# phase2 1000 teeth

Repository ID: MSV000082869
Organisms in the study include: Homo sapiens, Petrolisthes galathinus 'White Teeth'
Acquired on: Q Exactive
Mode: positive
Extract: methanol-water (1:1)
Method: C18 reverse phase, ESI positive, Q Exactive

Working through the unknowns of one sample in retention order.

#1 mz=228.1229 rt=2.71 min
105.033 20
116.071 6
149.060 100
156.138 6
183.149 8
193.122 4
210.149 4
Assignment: Likely 2-(2-Hydroxyethoxy)ethyl benzoate, O=C(OCCOCCO)c1ccccc1 (C11H14O4, [M+NH4]+). Class: Benzene and substituted derivatives.
Possible structures for C11H14O4 [M+NH4]+ (probability): 0.75 2-(2-Hydroxyethoxy)ethyl benzoate, O=C(OCCOCCO)c1ccccc1; 0.25 other

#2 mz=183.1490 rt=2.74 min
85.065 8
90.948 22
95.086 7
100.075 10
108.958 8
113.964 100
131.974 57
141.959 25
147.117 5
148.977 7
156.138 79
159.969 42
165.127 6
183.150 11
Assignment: Ion formula probably C10H19N2O+. This scan alone may not settle the call. Some main peaks are unassigned, so the spectrum may be mixed.

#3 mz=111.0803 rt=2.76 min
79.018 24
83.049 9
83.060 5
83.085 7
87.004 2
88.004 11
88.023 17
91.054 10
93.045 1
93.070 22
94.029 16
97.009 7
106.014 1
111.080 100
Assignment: Likely formula C7H10O ([M+H]+, ion C7H11O+).

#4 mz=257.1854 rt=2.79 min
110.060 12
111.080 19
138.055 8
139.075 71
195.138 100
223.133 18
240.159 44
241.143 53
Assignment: Likely formula C13H21NO3 ([M+NH4]+, ion C13H25N2O3+).

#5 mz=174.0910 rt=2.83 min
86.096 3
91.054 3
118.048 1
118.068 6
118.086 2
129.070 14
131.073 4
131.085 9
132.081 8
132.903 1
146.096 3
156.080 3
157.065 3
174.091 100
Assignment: Likely formula C11H11NO ([M+H]+, ion C11H12NO+).

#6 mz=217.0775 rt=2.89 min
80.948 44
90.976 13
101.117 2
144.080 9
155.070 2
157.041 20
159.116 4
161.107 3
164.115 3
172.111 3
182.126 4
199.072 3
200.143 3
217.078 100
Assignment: Ion formula probably C13H14OP+. This scan alone may not settle the call.

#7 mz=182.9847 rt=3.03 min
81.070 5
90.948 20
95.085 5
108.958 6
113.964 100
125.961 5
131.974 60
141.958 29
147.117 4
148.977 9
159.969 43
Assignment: Likely inorganic or metal-containing ion.

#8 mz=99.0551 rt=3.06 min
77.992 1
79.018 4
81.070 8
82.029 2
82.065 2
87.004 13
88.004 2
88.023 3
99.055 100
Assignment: Likely formula C4H6N2O ([M+H]+, ion C4H7N2O+).

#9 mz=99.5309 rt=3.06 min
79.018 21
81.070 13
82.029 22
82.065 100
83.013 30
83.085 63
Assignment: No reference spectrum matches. No formula scored well.

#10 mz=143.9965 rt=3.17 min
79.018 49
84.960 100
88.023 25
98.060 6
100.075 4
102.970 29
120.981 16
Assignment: Reads as calcium adduct ion (CaC3H6NO3+).

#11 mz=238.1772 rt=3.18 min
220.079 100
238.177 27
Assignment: Composition C12H25NNaO2+; not identified further. This ion alone may not settle the call. Some main peaks are unassigned, so the spectrum may be mixed.

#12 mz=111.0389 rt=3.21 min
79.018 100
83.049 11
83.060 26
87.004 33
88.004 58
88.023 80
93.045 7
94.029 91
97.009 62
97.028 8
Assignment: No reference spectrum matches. No formula scored well.

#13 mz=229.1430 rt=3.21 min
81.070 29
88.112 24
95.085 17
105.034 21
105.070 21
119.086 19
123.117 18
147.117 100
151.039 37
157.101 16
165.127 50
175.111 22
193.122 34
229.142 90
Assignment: Tentatively the lipid FA 12:2;O2 (C12H20O4, [M+H]+).

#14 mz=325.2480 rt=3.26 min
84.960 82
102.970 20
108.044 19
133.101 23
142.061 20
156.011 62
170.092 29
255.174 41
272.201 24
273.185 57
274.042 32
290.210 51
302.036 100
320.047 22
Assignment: Ion formula probably C18H33N2O3+. This spectrum alone may not be enough to confirm it. Some main peaks are unassigned, so the spectrum may be mixed.

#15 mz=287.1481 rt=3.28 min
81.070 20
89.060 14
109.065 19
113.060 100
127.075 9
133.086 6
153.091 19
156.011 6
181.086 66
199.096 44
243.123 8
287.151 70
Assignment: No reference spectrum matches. Candidate ion formulas, none certain: C14H23O6+ 0.83. The first would be C14H22O6 as [M+H]+. By mass alone: 113.060 C6H9O2+, 109.065 C7H9O+, 81.070 C6H9+.
